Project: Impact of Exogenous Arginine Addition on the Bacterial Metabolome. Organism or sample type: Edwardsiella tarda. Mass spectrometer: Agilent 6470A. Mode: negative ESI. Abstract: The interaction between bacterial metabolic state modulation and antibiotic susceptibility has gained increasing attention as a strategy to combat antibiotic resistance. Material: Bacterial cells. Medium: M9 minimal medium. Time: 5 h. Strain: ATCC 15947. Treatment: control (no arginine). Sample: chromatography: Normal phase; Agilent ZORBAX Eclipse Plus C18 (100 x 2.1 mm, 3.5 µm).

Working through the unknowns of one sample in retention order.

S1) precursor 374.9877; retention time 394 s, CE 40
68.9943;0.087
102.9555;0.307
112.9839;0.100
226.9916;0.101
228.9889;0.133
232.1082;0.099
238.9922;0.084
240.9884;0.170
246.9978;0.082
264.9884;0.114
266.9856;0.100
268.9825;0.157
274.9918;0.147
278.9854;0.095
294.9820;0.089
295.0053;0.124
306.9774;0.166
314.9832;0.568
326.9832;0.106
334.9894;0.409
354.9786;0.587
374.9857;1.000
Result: Mass differences fit HF to 354.9786. Formula: undetermined. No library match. The spectrum may be mixed.

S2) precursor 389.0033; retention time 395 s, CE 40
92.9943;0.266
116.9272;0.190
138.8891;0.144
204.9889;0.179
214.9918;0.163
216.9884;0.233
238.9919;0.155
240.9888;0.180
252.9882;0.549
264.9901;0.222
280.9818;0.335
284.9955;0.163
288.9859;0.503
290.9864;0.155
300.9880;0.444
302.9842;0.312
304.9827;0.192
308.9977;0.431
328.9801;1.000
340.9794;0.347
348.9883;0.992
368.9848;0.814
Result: Likely inorganic or metal-containing ion. This scan alone may not settle the call. The spectrum may be mixed.

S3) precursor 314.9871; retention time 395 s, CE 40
81.0334;0.056
83.0489;0.164
110.9744;0.088
116.9947;0.037
140.9940;0.032
178.9917;0.112
187.1326;0.077
190.9929;0.035 <C5HF6O->
206.9868;0.045
216.9885;0.109
226.9919;0.117 <C8HF6O- (loss of CH2FNaO2)>
228.9888;0.214
234.9994;0.039 <C7H2F7O- (loss of C2HNaO2)>
244.9825;0.087
246.9993;0.100 <C8H2F7O- (loss of CHNaO2)>
248.9960;0.042
254.9876;0.073
264.9899;0.058 <C8H3F5NaO3- (loss of CF2)>
266.9848;0.427
274.9912;0.163
294.9767;0.406
314.9833;1.000 <precursor>
Result: Ion formula probably C9H3F7NaO3-. Another ion of the same compound would help confirm this. The spectrum may be mixed.

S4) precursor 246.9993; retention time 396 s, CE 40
99.9241;0.034
110.9743;0.066
116.9270;0.123
128.9948;0.030
130.9911;0.047
132.9892;0.033 <C5F3O->
140.9947;0.098
150.9526;0.046
165.0101;0.036
172.8849;0.049
176.9956;0.044 <C7HF4O- (loss of CHF3)>
178.0180;0.047
178.9478;0.047
178.9915;0.395 <C7F5- (loss of CH2F2O)>
179.0251;0.074
180.0336;0.112
180.9886;0.044 <C4F7- (loss of C4H2O)>
198.9981;0.218
200.8803;0.041
206.9867;0.269
226.9926;0.382 <C8HF6O- (loss of HF)>
246.9994;1.000 <precursor>
Result: Ion formula probably C8H2F7O-. This scan alone may not settle the call.

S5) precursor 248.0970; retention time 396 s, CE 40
57.9744;0.061 <CNS->
99.9247;0.031
112.9843;0.906
117.0190;0.032
134.0455;0.039 <C5H4N5->
165.0105;0.136 <C5H3N5S-•>
178.0182;0.216 <C6H4N5S- (loss of C5H10)>
179.0260;0.357 <C6H5N5S-•>
179.9952;0.022
180.0339;0.459 <C6H6N5S- (loss of C5H8)>
180.9719;0.028
190.0185;0.064 <C7H4N5S- (loss of C4H10)>
218.7655;0.037
218.7924;0.019
228.9887;0.084
233.0733;0.023
248.0971;1.000 <precursor>
Result: Likely formula C11H15N5S ([M-H]-, ion C11H14N5S-). Likely class: Imidazopyrimidines.
Structure candidates for C11H15N5S [M-H]-, most likely first: N-(3-methylbut-2-enyl)-2-methylsulfanyl-7H-purin-6-amine, CSc1nc(NCC=C(C)C)c2[nH]cnc2n1, p=43%; N-(3-methylbut-2-enyl)-8-methylsulfanyl-7H-purin-6-amine, CSc1nc2ncnc(NCC=C(C)C)c2[nH]1, p=9%; other, p=48%

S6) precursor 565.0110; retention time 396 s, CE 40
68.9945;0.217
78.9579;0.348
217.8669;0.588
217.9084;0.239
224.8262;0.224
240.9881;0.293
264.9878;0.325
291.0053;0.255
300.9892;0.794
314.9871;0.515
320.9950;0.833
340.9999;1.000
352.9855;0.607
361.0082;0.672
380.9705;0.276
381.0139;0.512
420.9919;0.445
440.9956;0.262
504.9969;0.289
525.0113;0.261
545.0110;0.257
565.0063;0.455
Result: Ranked ion formulas (unconfirmed): C14H19N2O18P2-, score 0.09. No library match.

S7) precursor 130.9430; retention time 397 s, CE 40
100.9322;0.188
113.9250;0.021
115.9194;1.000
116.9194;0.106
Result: Likely inorganic or metal-containing ion.

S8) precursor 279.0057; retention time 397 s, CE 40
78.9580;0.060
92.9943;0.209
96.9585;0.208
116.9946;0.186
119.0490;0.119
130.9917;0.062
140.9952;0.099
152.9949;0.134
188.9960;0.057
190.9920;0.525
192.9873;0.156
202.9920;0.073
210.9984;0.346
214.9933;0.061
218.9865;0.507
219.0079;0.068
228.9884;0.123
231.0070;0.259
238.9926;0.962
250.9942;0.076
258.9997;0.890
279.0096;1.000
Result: Mass differences fit HF to 258.9997. Formula: undetermined. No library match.
